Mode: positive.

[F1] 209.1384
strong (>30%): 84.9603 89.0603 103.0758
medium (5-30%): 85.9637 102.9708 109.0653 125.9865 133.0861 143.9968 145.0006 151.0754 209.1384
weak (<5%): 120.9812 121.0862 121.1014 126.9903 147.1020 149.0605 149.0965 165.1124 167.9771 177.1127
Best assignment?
Likely COCCOCCOCCOCCO (C9H20O5, [M+H]+). RT = 2.8 min.
Peak assignments: m/z 209.1384 C9H21O5+ (precursor) | m/z 147.1020 C7H15O3+ (C2H6O2 lost) | m/z 133.0861 C6H13O3+ (C3H8O2 lost) | m/z 109.0653 C7H9O+ | m/z 103.0758 C5H11O2+ | m/z 89.0603 C4H9O2+
Structure candidates for C9H20O5 [M+H]+, most likely first: COCCOCCOCCOCCO: 72% | none of these: 28%

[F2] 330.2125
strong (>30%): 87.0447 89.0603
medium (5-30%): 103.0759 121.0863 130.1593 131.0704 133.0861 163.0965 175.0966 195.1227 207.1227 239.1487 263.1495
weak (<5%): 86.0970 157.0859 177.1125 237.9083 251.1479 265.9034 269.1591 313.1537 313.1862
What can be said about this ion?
C13H32NO8+; most likely C13H28O8 as [M+NH4]+. No structure assigned. RT = 3.1 min.
Peak assignments: m/z 263.1495 C12H23O6+ (CH9NO2 lost) | m/z 239.1487 C10H23O6+ (C3H9NO2 lost) | m/z 195.1227 C8H19O5+ | m/z 177.1125 C8H17O4+ | m/z 175.0966 C8H15O4+ | m/z 163.0965 C7H15O4+ | m/z 133.0861 C6H13O3+ | m/z 131.0704 C6H11O3+ | m/z 121.0863 C5H13O3+ | m/z 103.0759 C5H11O2+ | m/z 89.0603 C4H9O2+ | m/z 87.0447 C4H7O2+
Structure candidates for C13H28O8 [M+NH4]+, most likely first: OCCOCCOCCOCCOCCOCC(O)CO: 6% | COC(O)COCCOCCOCCOCCOCCO: 5% | none of these: 89%

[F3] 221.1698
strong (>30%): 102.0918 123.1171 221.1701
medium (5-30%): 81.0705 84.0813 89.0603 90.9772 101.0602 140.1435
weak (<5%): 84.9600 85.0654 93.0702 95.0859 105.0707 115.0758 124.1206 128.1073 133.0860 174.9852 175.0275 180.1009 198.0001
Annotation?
Fragments with one fitting formula: 102.0918 C5H12NO+. No confident formula. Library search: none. RT = 2.9 min

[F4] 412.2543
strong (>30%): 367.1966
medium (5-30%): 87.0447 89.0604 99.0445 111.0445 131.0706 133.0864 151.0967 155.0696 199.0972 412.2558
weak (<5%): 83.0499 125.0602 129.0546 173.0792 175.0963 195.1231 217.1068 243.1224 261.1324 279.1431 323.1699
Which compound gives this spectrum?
Tentative composition C18H38NO9+. Another ion of the same compound would help confirm this. RT = 3.2 min.
Peak assignments: m/z 412.2558 C18H38NO9+ (precursor) | m/z 367.1966 C16H31O9+ (C2H7N lost) | m/z 199.0972 C10H15O4+ | m/z 151.0967 C6H15O4+ | m/z 133.0864 C6H13O3+ | m/z 131.0706 C6H11O3+ | m/z 125.0602 C7H9O2+ | m/z 111.0445 C6H7O2+ | m/z 99.0445 C5H7O2+ | m/z 89.0604 C4H9O2+ | m/z 87.0447 C4H7O2+ | m/z 83.0499 C5H7O+

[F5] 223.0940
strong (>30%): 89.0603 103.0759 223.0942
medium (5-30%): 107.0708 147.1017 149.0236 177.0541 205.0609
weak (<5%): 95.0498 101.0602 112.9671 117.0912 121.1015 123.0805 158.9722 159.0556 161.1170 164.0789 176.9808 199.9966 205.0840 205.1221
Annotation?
C10H16NaO4+; most likely C10H16O4 as [M+Na]+. No structure assigned. Another ion of the same compound would help confirm this. RT = 3.2 min.
Peak assignments: m/z 223.0942 C10H16NaO4+ (precursor) | m/z 205.0840 C10H14NaO3+ (H2O lost) | m/z 147.1017 C7H15O3+ (C3HNaO lost) | m/z 123.0805 C8H11O+ | m/z 121.1015 C9H13+ | m/z 117.0912 C6H13O2+ | m/z 107.0708 C4H11O3+ | m/z 103.0759 C5H11O2+ | m/z 101.0602 C5H9O2+ | m/z 95.0498 C6H7O+ | m/z 89.0603 C4H9O2+

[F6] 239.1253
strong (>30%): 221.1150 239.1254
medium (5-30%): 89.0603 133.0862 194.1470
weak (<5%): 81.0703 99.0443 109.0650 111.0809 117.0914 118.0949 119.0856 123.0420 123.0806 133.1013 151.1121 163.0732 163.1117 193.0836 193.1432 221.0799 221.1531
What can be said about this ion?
Tentative composition C11H20NaO4+. RT = 3.4 min.
Peak assignments: m/z 239.1254 C11H20NaO4+ (precursor) | m/z 221.1150 C11H18NaO3+ (H2O lost) | m/z 193.0836 C9H14NaO3+ (C2H6O lost) | m/z 163.0732 C8H12NaO2+ (C3H8O2 lost) | m/z 133.0862 C6H13O3+ | m/z 123.0806 C8H11O+ | m/z 123.0420 C5H8NaO2+ | m/z 117.0914 C6H13O2+ | m/z 111.0809 C7H11O+ | m/z 109.0650 C7H9O+ | m/z 89.0603 C4H9O2+

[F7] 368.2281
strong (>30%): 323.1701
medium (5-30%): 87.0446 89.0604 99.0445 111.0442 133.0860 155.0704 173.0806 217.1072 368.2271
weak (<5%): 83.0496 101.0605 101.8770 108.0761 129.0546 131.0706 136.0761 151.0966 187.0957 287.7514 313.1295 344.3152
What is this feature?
Mass differences fit C2H7N to 323.1701. Candidate ion formulas, none certain: C16H34NO8+ (71% of fragment height). If C16H34NO8+: fragment formulas: 323.1701 C14H27O8+, 173.0806 C8H13O4+, 155.0704 C8H11O3+, 133.0860 C6H13O3+, 131.0706 C6H11O3+, 111.0442 C6H7O2+, 99.0445 C5H7O2+, 89.0604 C4H9O2+, 87.0446 C4H7O2+. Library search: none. RT = 2.7 min

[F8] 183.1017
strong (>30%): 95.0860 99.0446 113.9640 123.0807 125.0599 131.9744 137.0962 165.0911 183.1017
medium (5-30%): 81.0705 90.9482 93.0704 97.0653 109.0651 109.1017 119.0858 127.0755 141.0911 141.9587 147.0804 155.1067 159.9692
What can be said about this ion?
C10H15O3+; most likely C10H14O3 as [M+H]+. No structure assigned. RT = 3.2 min.
Peak assignments: m/z 183.1017 C10H15O3+ (precursor) | m/z 165.0911 C10H13O2+ (H2O lost) | m/z 155.1067 C9H15O2+ (CO lost) | m/z 147.0804 C10H11O+ (2 H2O lost) | m/z 141.0911 C8H13O2+ (C2H2O lost) | m/z 137.0962 C9H13O+ (CH2O2 lost) | m/z 127.0755 C7H11O2+ (C3H4O lost) | m/z 125.0599 C7H9O2+ (C3H6O lost) | m/z 123.0807 C8H11O+ (C2H4O2 lost) | m/z 119.0858 C9H11+ (CH2O2 + H2O lost) | m/z 109.1017 C8H13+ (C2H2O3 lost) | m/z 109.0651 C7H9O+ (C3H6O2 lost) | m/z 99.0446 C5H7O2+ (C5H8O lost) | m/z 97.0653 C6H9O+ (C4H6O2 lost) | m/z 95.0860 C7H11+ (C3H4O3 lost) | m/z 93.0704 C7H9+ (C3H6O3 lost) | m/z 81.0705 C6H9+

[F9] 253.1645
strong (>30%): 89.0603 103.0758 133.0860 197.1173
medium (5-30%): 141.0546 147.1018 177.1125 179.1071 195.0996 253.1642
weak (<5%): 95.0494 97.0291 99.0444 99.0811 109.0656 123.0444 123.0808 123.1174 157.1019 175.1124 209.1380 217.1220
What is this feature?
Likely 2,5,8,11,14-Pentaoxahexadecan-16-ol, COCCOCCOCCOCCOCCO (C11H24O6, [M+H]+). RT = 3.3 min.
Peak assignments: m/z 253.1642 C11H25O6+ (precursor) | m/z 177.1125 C8H17O4+ (C3H8O2 lost) | m/z 147.1018 C7H15O3+ | m/z 133.0860 C6H13O3+ | m/z 123.0444 C7H7O2+ | m/z 103.0758 C5H11O2+ | m/z 89.0603 C4H9O2+
Structure candidates for C11H24O6 [M+H]+, most likely first: 2,5,8,11,14-Pentaoxahexadecan-16-ol, COCCOCCOCCOCCOCCO: 80% | none of these: 20%

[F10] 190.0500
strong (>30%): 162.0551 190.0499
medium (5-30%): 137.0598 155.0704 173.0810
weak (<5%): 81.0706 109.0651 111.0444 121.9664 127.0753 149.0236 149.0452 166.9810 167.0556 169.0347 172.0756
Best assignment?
Tentatively Kynurenic acid, O=C(O)c1cc(=O)c2ccccc2[nH]1 (C10H7NO3, [M+H]+). RT = 2.9 min.
Peak assignments: m/z 190.0499 C10H8NO3+ (precursor) | m/z 162.0551 C9H8NO2+ (CO lost)
Structure candidates for C10H7NO3 [M+H]+, most likely first: Kynurenic acid, O=C(O)c1cc(=O)c2ccccc2[nH]1: 63% | 8-hydroxy-2-quinolinecarboxylic acid, O=C(O)c1ccc2cccc(O)c2n1: 6% | none of these: 31%

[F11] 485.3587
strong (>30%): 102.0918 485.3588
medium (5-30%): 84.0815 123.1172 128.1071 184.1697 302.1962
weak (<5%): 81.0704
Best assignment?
Likely CC1(C)CC(OC(=O)CCC(=O)OC2CC(C)(C)N(CCO)C(C)(C)C2)CC(C)(C)N1CCO (C26H48N2O6, [M+H]+). RT = 2.8 min.
Peak assignments: m/z 485.3588 C26H49N2O6+ (precursor) | m/z 302.1962 C15H28NO5+ | m/z 184.1697 C11H22NO+ | m/z 128.1071 C7H14NO+ | m/z 123.1172 C9H15+ | m/z 102.0918 C5H12NO+ | m/z 84.0815 C5H10N+ tetrahydropyridinium (piperidine type)
Structure candidates for C26H48N2O6 [M+H]+, most likely first: CC1(C)CC(OC(=O)CCC(=O)OC2CC(C)(C)N(CCO)C(C)(C)C2)CC(C)(C)N1CCO: 72% | CCON1C(C)(C)CC(OC(=O)CCC(=O)OC2CC(C)(C)N(OCC)C(C)(C)C2)CC1(C)C: 4% | none of these: 24%

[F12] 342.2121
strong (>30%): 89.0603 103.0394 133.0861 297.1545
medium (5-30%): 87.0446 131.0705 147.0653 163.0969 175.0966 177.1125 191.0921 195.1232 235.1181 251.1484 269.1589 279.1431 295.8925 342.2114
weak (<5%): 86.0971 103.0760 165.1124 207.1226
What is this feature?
[M+NH4]+ of C14H28O8; a weak lead is CCOC(=O)COCCOCCOCCOCCOCCO or something close to it. RT = 3.0 min.
Peak assignments: m/z 342.2114 C14H32NO8+ (precursor) | m/z 297.1545 C12H25O8+ (C2H7N lost) | m/z 207.1226 C9H19O5+ | m/z 195.1232 C8H19O5+ | m/z 177.1125 C8H17O4+ | m/z 175.0966 C8H15O4+ | m/z 163.0969 C7H15O4+ | m/z 147.0653 C6H11O4+ | m/z 133.0861 C6H13O3+ | m/z 131.0705 C6H11O3+ | m/z 103.0760 C5H11O2+ | m/z 103.0394 C4H7O3+ | m/z 89.0603 C4H9O2+ | m/z 87.0446 C4H7O2+
Structure candidates for C14H28O8 [M+NH4]+, most likely first: CCOC(=O)COCCOCCOCCOCCOCCO: 42% | none of these: 58%

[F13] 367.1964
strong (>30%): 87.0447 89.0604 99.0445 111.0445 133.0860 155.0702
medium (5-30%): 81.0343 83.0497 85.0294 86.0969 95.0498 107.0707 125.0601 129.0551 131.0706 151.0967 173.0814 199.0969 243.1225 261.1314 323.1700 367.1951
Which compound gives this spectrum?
C16H31O9+; most likely C16H30O9 as [M+H]+. No structure assigned. RT = 3.2 min.
Peak assignments: m/z 367.1951 C16H31O9+ (precursor) | m/z 323.1700 C14H27O8+ (C2H4O lost) | m/z 199.0969 C10H15O4+ | m/z 173.0814 C8H13O4+ | m/z 155.0702 C8H11O3+ | m/z 151.0967 C6H15O4+ | m/z 133.0860 C6H13O3+ | m/z 131.0706 C6H11O3+ | m/z 129.0551 C6H9O3+ | m/z 125.0601 C7H9O2+ | m/z 111.0445 C6H7O2+ | m/z 107.0707 C4H11O3+ | m/z 99.0445 C5H7O2+ | m/z 95.0498 C6H7O+ | m/z 89.0604 C4H9O2+ | m/z 87.0447 C4H7O2+ | m/z 85.0294 C4H5O2+ | m/z 83.0497 C5H7O+ | m/z 81.0343 C5H5O+
Structure candidates for C16H30O9 [M+H]+, most likely first: OCCOCCOCCOC=COC=COCCOCCOCCO: 40% | OCCOCCOCCOC1COC2C(OCCOCCO)COC12 (in silico): 6% | none of these: 54%

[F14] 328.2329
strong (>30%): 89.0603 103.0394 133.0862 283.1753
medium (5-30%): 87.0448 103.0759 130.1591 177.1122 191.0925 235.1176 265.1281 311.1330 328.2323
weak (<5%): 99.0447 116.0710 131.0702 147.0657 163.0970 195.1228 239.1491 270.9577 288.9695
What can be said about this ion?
C14H34NO7+; most likely C14H30O7 as [M+NH4]+. No structure assigned. RT = 3.0 min.
Peak assignments: m/z 328.2323 C14H34NO7+ (precursor) | m/z 283.1753 C12H27O7+ (C2H7N lost) | m/z 195.1228 C8H19O5+ | m/z 177.1122 C8H17O4+ | m/z 147.0657 C6H11O4+ | m/z 133.0862 C6H13O3+ | m/z 103.0759 C5H11O2+ | m/z 103.0394 C4H7O3+ | m/z 89.0603 C4H9O2+ | m/z 87.0448 C4H7O2+
Structure candidates for C14H30O7 [M+NH4]+, most likely first: CCOCCOCCOCCOCCOCCOCCO: 38% | CCC(O)COCCOCCOCCOCCOCCO: 4% | none of these: 58%

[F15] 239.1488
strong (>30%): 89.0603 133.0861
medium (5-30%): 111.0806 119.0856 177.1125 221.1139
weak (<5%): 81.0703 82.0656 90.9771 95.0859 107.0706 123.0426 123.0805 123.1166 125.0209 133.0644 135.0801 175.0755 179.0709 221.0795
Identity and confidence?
Likely pentaethylene glycol, OCCOCCOCCOCCOCCO (C10H22O6, [M+H]+). RT = 2.9 min.
Peak assignments: m/z 177.1125 C8H17O4+ (C2H6O2 lost) | m/z 133.0861 C6H13O3+ | m/z 119.0856 C9H11+ | m/z 111.0806 C7H11O+ | m/z 89.0603 C4H9O2+
Structure candidates for C10H22O6 [M+H]+, most likely first: pentaethylene glycol, OCCOCCOCCOCCOCCO: 86% | none of these: 14%

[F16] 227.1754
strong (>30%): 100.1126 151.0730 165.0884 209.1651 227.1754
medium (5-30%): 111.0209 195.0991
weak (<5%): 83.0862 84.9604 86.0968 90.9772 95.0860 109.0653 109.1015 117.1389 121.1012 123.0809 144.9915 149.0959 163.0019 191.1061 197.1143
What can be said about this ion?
Tentatively 1,8-diazacyclotetradecane-2,7-dione, O=C1CCCCC(=O)NCCCCCCN1 (C12H22N2O2, [M+H]+). A better scan would help confirm this. RT = 2.9 min.
Peak assignments: m/z 227.1754 C12H23N2O2+ (precursor) | m/z 209.1651 C12H21N2O+ (H2O lost) | m/z 100.1126 C6H14N+ | m/z 83.0862 C6H11+
Structure candidates for C12H22N2O2 [M+H]+, most likely first: 1,8-diazacyclotetradecane-2,7-dione, O=C1CCCCC(=O)NCCCCCCN1: 59% | none of these: 41%

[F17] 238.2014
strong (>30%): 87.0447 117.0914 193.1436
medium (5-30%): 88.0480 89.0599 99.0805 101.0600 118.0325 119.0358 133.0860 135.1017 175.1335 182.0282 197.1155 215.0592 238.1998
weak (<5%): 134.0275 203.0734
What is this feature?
Tentative composition C11H28NO4+. This spectrum alone may not be enough to confirm it. RT = 3.2 min.
Peak assignments: m/z 238.1998 C11H28NO4+ (precursor) | m/z 193.1436 C9H21O4+ (C2H7N lost) | m/z 175.1335 C9H19O3+ (C2H9NO lost) | m/z 135.1017 C6H15O3+ | m/z 117.0914 C6H13O2+ | m/z 101.0600 C5H9O2+ | m/z 99.0805 C6H11O+ | m/z 89.0599 C4H9O2+ | m/z 87.0447 C4H7O2+

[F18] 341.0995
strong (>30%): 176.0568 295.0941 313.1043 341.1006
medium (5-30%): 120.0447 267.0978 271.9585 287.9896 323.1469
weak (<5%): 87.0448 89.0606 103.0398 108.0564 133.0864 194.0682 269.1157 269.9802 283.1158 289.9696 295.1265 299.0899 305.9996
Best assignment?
Tentatively Nc1nc2ncc(CN(C=O)c3ccc(C(=O)O)cc3)nc2c(=O)[nH]1 (C15H12N6O4, [M+H]+). RT = 3.2 min.
Peak assignments: m/z 341.1006 C15H13N6O4+ (precursor) | m/z 313.1043 C14H13N6O3+ (CO lost) | m/z 295.0941 C14H11N6O2+ (CH2O2 lost) | m/z 269.1157 C13H13N6O+ (C2O3 lost) | m/z 176.0568 C7H6N5O+ | m/z 120.0447 C7H6NO+ | m/z 103.0398 C4H7O3+
Structure candidates for C15H12N6O4 [M+H]+, most likely first: Nc1nc2ncc(CN(C=O)c3ccc(C(=O)O)cc3)nc2c(=O)[nH]1: 54% | Nc1nc2ncc(CNc3ccc(C(=O)C(=O)O)cc3)nc2c(=O)[nH]1: 5% | none of these: 41%

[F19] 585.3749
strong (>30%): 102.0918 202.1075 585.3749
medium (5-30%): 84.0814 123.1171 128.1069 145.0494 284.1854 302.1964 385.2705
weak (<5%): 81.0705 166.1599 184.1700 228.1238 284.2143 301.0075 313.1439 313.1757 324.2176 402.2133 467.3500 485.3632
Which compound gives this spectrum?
Tentative composition C30H53N2O9+. RT = 3.4 min.
Peak assignments: m/z 585.3749 C30H53N2O9+ (precursor) | m/z 402.2133 C19H32NO8+ | m/z 385.2705 C20H37N2O5+ | m/z 302.1964 C15H28NO5+ | m/z 284.1854 C15H26NO4+ | m/z 202.1075 C9H16NO4+ | m/z 145.0494 C6H9O4+ | m/z 128.1069 C7H14NO+ | m/z 123.1171 C9H15+ | m/z 102.0918 C5H12NO+ | m/z 84.0814 C5H10N+ | m/z 81.0705 C6H9+
Structure candidates for C30H52N2O9 [M+H]+, most likely first: CC1(C)CC(OC(=O)CCC(=O)OC2CC(C)(C)N(CCOC(=O)CCC(=O)O)C(C)(C)C2)CC(C)(C)N1CCO (in silico): 10% | none of these: 90%

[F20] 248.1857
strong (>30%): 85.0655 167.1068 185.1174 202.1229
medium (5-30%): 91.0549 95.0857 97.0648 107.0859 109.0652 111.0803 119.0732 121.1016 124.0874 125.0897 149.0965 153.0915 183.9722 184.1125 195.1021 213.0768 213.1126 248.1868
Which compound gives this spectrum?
Tentative composition C12H26NO4+. RT = 2.9 min.
Peak assignments: m/z 248.1868 C12H26NO4+ (precursor) | m/z 185.1174 C10H17O3+ (C2H9NO lost) | m/z 167.1068 C10H15O2+ (C2H11NO2 lost) | m/z 153.0915 C9H13O2+ (C3H13NO2 lost) | m/z 149.0965 C10H13O+ (C2H13NO3 lost) | m/z 121.1016 C9H13+ | m/z 119.0732 C8H9N+• | m/z 111.0803 C7H11O+ | m/z 109.0652 C7H9O+ | m/z 107.0859 C8H11+ | m/z 97.0648 C6H9O+ | m/z 95.0857 C7H11+ | m/z 91.0549 C7H7+ | m/z 85.0655 C5H9O+
Structure candidates for C12H22O4 [M+NH4]+, most likely first: 10-ethoxy-10-oxodecanoic acid, CCOC(=O)CCCCCCCCC(=O)O: 10% | none of these: 90%

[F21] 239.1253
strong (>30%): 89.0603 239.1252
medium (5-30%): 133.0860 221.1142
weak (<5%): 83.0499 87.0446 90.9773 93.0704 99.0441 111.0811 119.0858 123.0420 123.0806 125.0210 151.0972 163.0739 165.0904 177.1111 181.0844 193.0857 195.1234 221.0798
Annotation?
C11H20NaO4+; most likely C11H20O4 as [M+Na]+. No structure assigned. RT = 3.0 min.
Peak assignments: m/z 239.1252 C11H20NaO4+ (precursor) | m/z 181.0844 C8H14NaO3+ (C3H6O lost) | m/z 163.0739 C8H12NaO2+ (C3H8O2 lost) | m/z 151.0972 C6H15O4+ (C5H5Na lost) | m/z 133.0860 C6H13O3+ | m/z 125.0210 C4H6NaO3+ | m/z 123.0806 C8H11O+ | m/z 119.0858 C9H11+ | m/z 111.0811 C7H11O+ | m/z 89.0603 C4H9O2+ | m/z 83.0499 C5H7O+

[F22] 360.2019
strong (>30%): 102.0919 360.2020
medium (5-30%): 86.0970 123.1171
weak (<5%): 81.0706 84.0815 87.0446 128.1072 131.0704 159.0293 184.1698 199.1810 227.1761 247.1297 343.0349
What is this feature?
C17H30NO7+; most likely C17H29NO7 as [M+H]+. No structure assigned. RT = 2.8 min.
Peak assignments: m/z 360.2020 C17H30NO7+ (precursor) | m/z 123.1171 C9H15+ | m/z 102.0919 C5H12NO+ | m/z 86.0970 C5H12N+ | m/z 84.0815 C5H10N+ | m/z 81.0706 C6H9+
Structure candidates for C17H29NO7 [M+H]+, most likely first: CC1(C)CC(OC(=O)CC(CC(=O)O)C(=O)O)CC(C)(C)N1CCO (in silico): 13% | none of these: 87%

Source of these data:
Organism or sample type: Pseudo-nitzschia delicatissima
Acquired on: Q Exactive
Method: Q Exactive, positive mode, top5 DDA
Material: cell extract
Extract: 20% methanol
Project: Pseudonitzschia Cell Extracts 191228
MassIVE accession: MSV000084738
